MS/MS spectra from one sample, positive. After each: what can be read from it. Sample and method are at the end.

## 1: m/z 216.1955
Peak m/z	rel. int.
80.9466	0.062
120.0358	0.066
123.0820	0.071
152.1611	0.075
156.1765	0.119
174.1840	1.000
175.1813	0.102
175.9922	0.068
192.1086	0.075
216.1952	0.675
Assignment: C12H26NO2+; most likely C12H25NO2 as [M+H]+. No structure assigned. A better scan would help confirm this. (p = 0.83). Observed at 4.5 min.
Peak formulas, by exact mass: 216.1952 = C12H26NO2+ (precursor); 174.1840 = C10H24NO+ (loss of C2H2O)

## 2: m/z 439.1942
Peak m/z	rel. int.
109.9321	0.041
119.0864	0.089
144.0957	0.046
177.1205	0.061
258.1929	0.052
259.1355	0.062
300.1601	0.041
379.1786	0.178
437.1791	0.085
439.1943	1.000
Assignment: Ion formula probably C20H32NaO9+. A better scan would help confirm this. Observed at 4.6 min.

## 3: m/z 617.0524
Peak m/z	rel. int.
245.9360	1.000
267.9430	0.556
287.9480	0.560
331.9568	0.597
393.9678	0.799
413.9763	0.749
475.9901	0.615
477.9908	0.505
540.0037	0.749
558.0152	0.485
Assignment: Likely inorganic or metal-containing ion. (p = 0.80). Observed at 4.6 min.

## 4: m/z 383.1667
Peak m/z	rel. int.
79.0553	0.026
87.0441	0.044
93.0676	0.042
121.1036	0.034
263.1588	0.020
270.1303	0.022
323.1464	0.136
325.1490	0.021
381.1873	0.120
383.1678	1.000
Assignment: Ion formula probably C17H28NaO8+. A better scan would help confirm this. Observed at 4.6 min.

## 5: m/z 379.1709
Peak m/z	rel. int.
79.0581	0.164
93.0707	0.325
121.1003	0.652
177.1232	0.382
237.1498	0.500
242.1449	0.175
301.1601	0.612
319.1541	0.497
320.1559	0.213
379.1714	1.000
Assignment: Ion formula probably C18H28NaO7+. A better scan would help confirm this. Observed at 4.6 min.

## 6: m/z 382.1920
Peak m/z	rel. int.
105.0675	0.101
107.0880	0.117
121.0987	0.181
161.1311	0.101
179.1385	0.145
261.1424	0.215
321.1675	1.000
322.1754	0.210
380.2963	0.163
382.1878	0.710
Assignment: Ion formula probably C18H30NaO7+. What was isolated is the M+1 isotope of that ion. (p = 0.62). Observed at 4.7 min.

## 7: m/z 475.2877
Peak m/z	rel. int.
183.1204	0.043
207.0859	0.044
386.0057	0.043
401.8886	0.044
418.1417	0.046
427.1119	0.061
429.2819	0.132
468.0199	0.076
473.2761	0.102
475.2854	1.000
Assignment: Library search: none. No confident formula. Losses from the precursor: CH2O2 to 429.2819. Observed at 4.7 min.

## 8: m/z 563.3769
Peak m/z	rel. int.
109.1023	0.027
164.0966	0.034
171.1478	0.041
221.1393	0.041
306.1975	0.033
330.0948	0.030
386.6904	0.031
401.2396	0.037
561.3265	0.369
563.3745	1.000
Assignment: The ion is C27H56NaO10+. Another ion of the same compound would help confirm this. Observed at 4.7 min.

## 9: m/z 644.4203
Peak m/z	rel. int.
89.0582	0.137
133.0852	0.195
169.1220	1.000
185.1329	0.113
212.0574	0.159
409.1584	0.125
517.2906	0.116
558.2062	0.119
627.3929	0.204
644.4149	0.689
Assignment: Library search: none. No confident formula. Losses from the precursor: NH3 to 627.3929. Observed at 4.7 min.

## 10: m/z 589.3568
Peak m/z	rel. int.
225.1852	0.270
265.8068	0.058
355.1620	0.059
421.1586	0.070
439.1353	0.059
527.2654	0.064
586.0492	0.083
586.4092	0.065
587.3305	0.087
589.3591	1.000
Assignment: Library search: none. No confident formula. Observed at 4.7 min.

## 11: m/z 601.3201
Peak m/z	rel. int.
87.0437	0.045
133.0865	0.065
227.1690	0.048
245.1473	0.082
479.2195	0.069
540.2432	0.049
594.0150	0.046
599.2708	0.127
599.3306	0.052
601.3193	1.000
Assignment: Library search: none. No confident formula. Fragments with one fitting formula: 87.0437 C4H7O2+. Observed at 4.8 min.

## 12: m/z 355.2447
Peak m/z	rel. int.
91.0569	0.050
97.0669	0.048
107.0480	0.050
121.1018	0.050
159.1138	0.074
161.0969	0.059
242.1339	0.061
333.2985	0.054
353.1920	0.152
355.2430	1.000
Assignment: Ion formula probably C18H36NaO5+. Another ion of the same compound would help confirm this. Observed at 4.8 min.

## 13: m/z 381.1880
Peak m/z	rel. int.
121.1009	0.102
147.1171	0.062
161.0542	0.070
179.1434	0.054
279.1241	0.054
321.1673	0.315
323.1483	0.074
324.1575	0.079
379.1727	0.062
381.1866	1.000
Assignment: The ion is C18H30NaO7+. A better scan would help confirm this. Observed at 4.8 min.

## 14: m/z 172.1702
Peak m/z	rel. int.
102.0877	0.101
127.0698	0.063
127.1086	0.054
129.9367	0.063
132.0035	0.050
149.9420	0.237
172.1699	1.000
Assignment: The ion is C10H22NO+. A better scan would help confirm this. Observed at 4.8 min.

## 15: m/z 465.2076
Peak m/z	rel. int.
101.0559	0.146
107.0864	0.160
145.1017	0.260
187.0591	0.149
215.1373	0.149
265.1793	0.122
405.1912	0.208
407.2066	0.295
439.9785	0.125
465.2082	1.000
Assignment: Ion formula probably C22H34NaO9+. A better scan would help confirm this. Observed at 4.8 min.

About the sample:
Sample origin: Homo sapiens
Instrument: maXis
Study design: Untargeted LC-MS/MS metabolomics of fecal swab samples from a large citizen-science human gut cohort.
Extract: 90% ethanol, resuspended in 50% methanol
Clinical group: unhealthy (not otherwise specified)
Material: feces
Study: AmericanGut3K dataset
Keywords: Fecal
Repository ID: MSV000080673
